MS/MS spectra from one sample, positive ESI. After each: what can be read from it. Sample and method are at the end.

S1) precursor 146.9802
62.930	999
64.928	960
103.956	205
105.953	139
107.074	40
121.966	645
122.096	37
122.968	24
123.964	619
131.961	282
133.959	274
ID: Likely inorganic or metal-containing ion. Confidence 0.80. tR 12.2 min.

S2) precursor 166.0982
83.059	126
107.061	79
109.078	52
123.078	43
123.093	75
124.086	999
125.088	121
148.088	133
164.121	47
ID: Ion formula probably C8H12N3O+. This scan alone may not settle the call. Confidence 0.63. tR 12.1 min.
Fragment ions: 107.061 = C6H7N2+ loss of C2H5NO; 124.086 = C6H10N3+ loss of C2H2O

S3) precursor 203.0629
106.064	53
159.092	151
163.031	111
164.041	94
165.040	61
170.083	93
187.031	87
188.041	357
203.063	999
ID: Ion C11H11N2S+, likely [M+H]+ of C11H10N2S; structure open. Likely class: Benzimidazoles. Confidence 0.81. tR 12.1 min.
Structure candidates, most likely first: 1,6-dimethyl-[1,3]thiazolo[3,2-a]benzimidazole, Cc1ccc2c(c1)nc1scc(C)n12 as [M+H]+ (0.27); 1,4-dimethyl-[1,3]thiazolo[3,2-a]benzimidazol-4-ium, Cc1csc2n1c1ccccc1[n+]2C as [M]+ (0.15); Cc1ccc2nc3scc(C)n3c2c1 as [M+H]+ (in silico) (0.10); not listed (0.48)
Fragment ions: 106.064 = C7H8N+ loss of C4H3NS; 159.092 = C10H11N2+ loss of CS; 164.041 = C8H8N2S+•; 170.083 = C11H10N2+•; 188.041 = C10H8N2S+•; 203.063 = C11H11N2S+ (precursor)

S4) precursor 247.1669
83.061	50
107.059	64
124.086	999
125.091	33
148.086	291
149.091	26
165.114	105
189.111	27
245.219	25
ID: Ion formula probably C12H19N6+. Confidence 0.74. tR 12.1 min.
Fragment ions: 83.061 = C4H7N2+ loss of C8H12N4; 124.086 = C6H10N3+ loss of C6H9N3; 148.086 = C8H10N3+ loss of C4H9N3; 165.114 = C8H13N4+ loss of C4H6N2

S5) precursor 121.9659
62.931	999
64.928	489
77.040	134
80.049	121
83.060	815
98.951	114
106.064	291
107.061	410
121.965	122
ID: Likely inorganic or metal-containing ion. Confidence 0.80. tR 12.2 min.

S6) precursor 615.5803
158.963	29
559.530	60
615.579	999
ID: Likely inorganic or metal-containing ion. This scan alone may not settle the call. Confidence 0.78. tR 11.9 min.

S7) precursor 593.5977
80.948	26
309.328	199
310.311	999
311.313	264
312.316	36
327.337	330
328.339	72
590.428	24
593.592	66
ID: Ion formula probably C38H77N2O2+. The call may need more than this one scan. Confidence 0.75. tR 12.1 min.
Structure candidates for C38H76N2O2 [M+H]+, most likely first: CCCCCCCCCCCCCCCCCC(=O)NCCNC(=O)CCCCCCCCCCCCCCCCC (0.52); N-(2-aminoethyl)-N-octadecanoyloctadecanamide, CCCCCCCCCCCCCCCCCC(=O)N(CCN)C(=O)CCCCCCCCCCCCCCCCC (0.03); not listed (0.45)
Fragment ions: 310.311 = C20H40NO+; 327.337 = C20H43N2O+; 593.592 = C38H77N2O2+ (precursor)

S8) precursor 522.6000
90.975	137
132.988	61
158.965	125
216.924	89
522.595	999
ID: Ion formula probably C36H76N+. This scan alone may not settle the call. tR 11.9 min.

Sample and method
Sample origin: Acinonyx jubatus
Instrument: maXis
Preparation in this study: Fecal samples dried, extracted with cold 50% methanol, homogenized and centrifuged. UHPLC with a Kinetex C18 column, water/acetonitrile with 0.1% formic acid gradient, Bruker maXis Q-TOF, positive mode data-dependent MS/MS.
Treatment: beef-only diet
Extract: 50% methanol
Method: C18 UHPLC, maXis Q-TOF, positive mode
Material: feces
Study: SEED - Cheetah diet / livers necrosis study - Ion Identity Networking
